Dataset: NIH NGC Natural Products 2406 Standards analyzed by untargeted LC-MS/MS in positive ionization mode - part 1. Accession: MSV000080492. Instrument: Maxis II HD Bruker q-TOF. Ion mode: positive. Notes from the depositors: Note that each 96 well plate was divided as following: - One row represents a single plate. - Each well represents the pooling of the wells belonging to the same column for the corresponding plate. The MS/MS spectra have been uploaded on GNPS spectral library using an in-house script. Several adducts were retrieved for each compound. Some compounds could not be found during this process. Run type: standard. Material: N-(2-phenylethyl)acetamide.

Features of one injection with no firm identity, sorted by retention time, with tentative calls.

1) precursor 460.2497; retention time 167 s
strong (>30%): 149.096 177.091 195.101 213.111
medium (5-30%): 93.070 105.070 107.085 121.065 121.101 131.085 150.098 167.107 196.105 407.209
Ion formula probably C22H38NO9+. Confidence 0.87.
Assigned peaks: 407.209 C22H31O7+ loss of 2 H2O + NH3; 213.111 C11H17O4+; 195.101 C11H15O3+; 177.091 C11H13O2+; 167.107 C10H15O2+; 149.096 C10H13O+; 131.085 C10H11+; 121.101 C9H13+; 121.065 C8H9O+; 107.085 C8H11+; 105.070 C8H9+; 93.070 C7H9+
Chance of each structure for C22H34O9 [M+NH4]+: Asperwelwinate A, C=C(C(=O)O)C(CCCCCCOC(=O)C(CCCCCCO)C(=C)C(=O)O)C(=O)O 0.07; Asperwelwinate B, C=C(C(=O)O)C(CCCCCCOC(=O)C(CCCCC(C)O)C(=C)C(=O)O)C(=O)O 0.04; other 0.89

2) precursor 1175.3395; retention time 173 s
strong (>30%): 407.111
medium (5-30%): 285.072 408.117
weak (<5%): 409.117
Ion formula probably C54H63O29+. This ion alone may not settle the call. Confidence 0.54.

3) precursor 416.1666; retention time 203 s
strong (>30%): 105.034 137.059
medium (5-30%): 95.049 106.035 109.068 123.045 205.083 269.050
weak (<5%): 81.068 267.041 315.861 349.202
[M+NH4]+ of C22H22O7; a weak lead is COC1C=C(COC(=O)c2ccccc2)C(O)C(OC(=O)c2ccccc2)C1O or something close to it. Confidence 0.58.
Assigned peaks: 137.059 C8H9O2+; 123.045 C7H7O2+; 105.034 C7H5O+; 95.049 C6H7O+
Chance of each structure for C22H22O7 [M+NH4]+: COC1C=C(COC(=O)c2ccccc2)C(O)C(OC(=O)c2ccccc2)C1O 0.41; CC1(C)OC2OC(COC(=O)c3ccccc3)C(OC(=O)c3ccccc3)C2O1 0.03; other 0.56
